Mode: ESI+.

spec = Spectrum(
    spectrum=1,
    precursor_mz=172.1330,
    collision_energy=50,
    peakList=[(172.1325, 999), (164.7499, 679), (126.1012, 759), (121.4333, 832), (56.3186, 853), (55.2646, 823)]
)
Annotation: Composition C9H18NO2+; not identified further. A better scan would help confirm this. Much of the strong signal is not assigned to this ion. RT = 6.1 min

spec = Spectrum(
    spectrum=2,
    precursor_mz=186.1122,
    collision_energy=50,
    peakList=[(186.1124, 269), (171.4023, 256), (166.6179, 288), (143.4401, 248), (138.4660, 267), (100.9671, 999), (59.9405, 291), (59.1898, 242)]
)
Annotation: Composition C9H16NO3+; not identified further. A better scan would help confirm this. Much of the strong signal is not assigned to this ion. The spectrum may be mixed. RT = 6.1 min

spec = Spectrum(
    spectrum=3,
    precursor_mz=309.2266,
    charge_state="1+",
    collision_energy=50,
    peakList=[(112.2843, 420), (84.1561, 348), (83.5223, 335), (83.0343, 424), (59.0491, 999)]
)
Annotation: Tentative composition C15H33O6+. A better scan would help confirm this. RT = 6.1 min

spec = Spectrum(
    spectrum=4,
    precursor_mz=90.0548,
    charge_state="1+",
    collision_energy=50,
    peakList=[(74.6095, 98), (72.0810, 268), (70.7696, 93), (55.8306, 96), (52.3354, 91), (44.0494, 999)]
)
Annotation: Tentatively Alanine, CC(N)C(=O)O (C3H7NO2, [M+H]+). Class: Carboxylic acids and derivatives. RT = 6.1 min.
Peaks: 44.0494: C2H6N+ loss of CH2O2
Possible structures for C3H7NO2 [M+H]+ (probability): Alanine, CC(N)C(=O)O (0.51); Sarcosine, CNCC(=O)O (0.13); other (0.36)

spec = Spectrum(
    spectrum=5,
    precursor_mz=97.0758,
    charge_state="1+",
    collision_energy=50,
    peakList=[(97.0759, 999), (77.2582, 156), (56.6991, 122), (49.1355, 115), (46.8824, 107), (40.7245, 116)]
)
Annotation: Composition C5H9N2+; not identified further. A better scan would help confirm this. RT = 6.1 min

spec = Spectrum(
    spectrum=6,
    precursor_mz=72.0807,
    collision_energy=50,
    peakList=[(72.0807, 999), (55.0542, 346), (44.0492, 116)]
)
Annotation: Ion C4H10N+, likely [M+H]+ of C4H9N; structure open. RT = 6.1 min.
Peaks: 72.0807: precursor; 55.0542: C4H7+ loss of NH3; 44.0492: C2H6N+ loss of C2H4
Possible structures (probability): Pyrrolidine, C1CCNC1 as [M+H]+ (0.22); 1-aminobutan-2-ol, CCC(O)CN as [M+H-H2O]+ (0.03); other (0.75)

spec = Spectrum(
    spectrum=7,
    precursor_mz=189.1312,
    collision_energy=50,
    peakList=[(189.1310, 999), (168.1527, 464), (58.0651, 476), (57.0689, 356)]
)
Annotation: Composition C9H18NO3+; not identified further. What was isolated is the M+1 isotope of that ion. RT = 6.1 min

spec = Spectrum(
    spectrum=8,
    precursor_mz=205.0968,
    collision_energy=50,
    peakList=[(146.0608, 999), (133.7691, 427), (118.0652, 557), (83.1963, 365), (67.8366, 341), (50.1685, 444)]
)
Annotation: Composition C11H13N2O2+; not identified further. A better scan would help confirm this. Much of the strong signal is not assigned to this ion. RT = 6.1 min

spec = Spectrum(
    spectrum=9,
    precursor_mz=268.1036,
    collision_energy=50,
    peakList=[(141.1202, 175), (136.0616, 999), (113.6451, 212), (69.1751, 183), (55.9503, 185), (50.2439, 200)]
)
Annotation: Composition C10H14N5O4+; not identified further. RT = 6.1 min.
Peaks: 136.0616: C5H6N5+
Possible structures for C10H13N5O4 [M+H]+ (probability): 2-(hydroxymethyl)-5-(2-imino-1H-purin-9-yl)oxolane-3,4-diol, N=c1nc2c(c[nH]1)ncn2C1OC(CO)C(O)C1O (0.15); Adenosine, Nc1ncnc2c1ncn2C1OC(CO)C(O)C1O (0.07); 2-(6-aminopurin-9-yl)oxane-3,4,5-triol, Nc1ncnc2c1ncn2C1OCC(O)C(O)C1O (0.04); other (0.74)

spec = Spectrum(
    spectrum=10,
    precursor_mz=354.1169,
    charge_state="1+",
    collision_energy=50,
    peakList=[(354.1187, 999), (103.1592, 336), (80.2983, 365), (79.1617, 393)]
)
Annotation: Composition C12H21KN5O5+; not identified further. Another ion of the same compound would help confirm this. Much of the strong signal is not assigned to this ion. RT = 6.1 min

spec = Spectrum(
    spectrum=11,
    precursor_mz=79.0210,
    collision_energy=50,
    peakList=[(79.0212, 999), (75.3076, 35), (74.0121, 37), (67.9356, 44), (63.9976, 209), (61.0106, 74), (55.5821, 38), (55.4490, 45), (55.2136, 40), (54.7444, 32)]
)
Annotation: [M+H]+ of C2H6OS; probably Dimethyl sulfoxide, C[S+](C)[O-] or a near isomer. Class: Sulfoxides. RT = 6.1 min.
Peaks: 79.0212: precursor; 61.0106: C2H5S+ loss of H2O
Possible structures for C2H6OS [M+H]+ (probability): Dimethyl sulfoxide, C[S+](C)[O-] (0.39); 2-Mercaptoethanol, OCCS (0.11); other (0.50)

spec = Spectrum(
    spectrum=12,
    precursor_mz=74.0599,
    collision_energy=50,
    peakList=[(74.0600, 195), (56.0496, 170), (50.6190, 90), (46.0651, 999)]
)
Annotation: Tentatively Dimethylformamide, CN(C)C=O (C3H7NO, [M+H]+). The spectrum may be mixed. RT = 6.1 min.
Peaks: 74.0600: precursor; 56.0496: C3H6N+ loss of H2O; 46.0651: C2H8N+ loss of CO
Possible structures for C3H7NO [M+H]+ (probability): Dimethylformamide, CN(C)C=O (0.53); N-Methylacetamide, CNC(C)=O (0.13); Aminoacetone, CC(=O)CN (0.04); Propanamide, CCC(N)=O (0.03); other (0.27)

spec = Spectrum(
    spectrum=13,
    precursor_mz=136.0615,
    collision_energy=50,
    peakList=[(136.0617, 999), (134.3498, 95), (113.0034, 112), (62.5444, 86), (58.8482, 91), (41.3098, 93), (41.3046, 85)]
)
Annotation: Composition C5H6N5+; not identified further. A better scan would help confirm this. RT = 6.1 min

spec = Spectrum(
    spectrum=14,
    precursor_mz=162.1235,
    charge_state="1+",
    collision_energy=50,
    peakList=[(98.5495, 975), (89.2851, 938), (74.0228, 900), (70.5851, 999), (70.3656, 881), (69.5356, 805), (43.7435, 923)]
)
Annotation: Composition C6H16N3O2+; not identified further. A better scan would help confirm this. Much of the strong signal is not assigned to this ion. RT = 6.1 min

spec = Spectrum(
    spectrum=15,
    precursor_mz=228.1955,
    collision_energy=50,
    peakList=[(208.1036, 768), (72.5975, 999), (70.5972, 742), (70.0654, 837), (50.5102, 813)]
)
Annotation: Composition C13H26NO2+; not identified further. A better scan would help confirm this. Much of the strong signal is not assigned to this ion. The spectrum may be mixed. RT = 6.1 min

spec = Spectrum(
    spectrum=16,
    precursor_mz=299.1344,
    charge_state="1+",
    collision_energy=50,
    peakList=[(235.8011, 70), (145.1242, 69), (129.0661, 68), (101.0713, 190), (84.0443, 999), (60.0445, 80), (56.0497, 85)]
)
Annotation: Ion C12H19N4O5+, likely [M+H]+ of C12H18N4O5; structure open. Class: Carboxylic acids and derivatives. RT = 6.1 min.
Peaks: 129.0661: C5H9N2O2+; 101.0713: C4H9N2O+; 84.0443: C4H6NO+; 60.0445: C2H6NO+; 56.0497: C3H6N+
Possible structures for C12H18N4O5 [M+H]+ (probability): CC(=O)NC(CCC(N)=O)C(=O)NC1CCC(=O)NC1=O (in silico) (0.16); CC(=O)NC(CCC(N)=O)C(=O)NC(=O)C1CCC(=O)N1 (in silico) (0.03); other (0.81)

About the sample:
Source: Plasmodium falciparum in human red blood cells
Instrument: Thermo Orbitrap Exploris 240
Sample metadata: time: 8 h; material: red blood cells; dose: 41 µM; strain: PfD7-GFP; health: infected; chromatography: HILIC; Atlantis Premier BEH Z-HILIC (100 x 2.1mm, 1.7um)
Title: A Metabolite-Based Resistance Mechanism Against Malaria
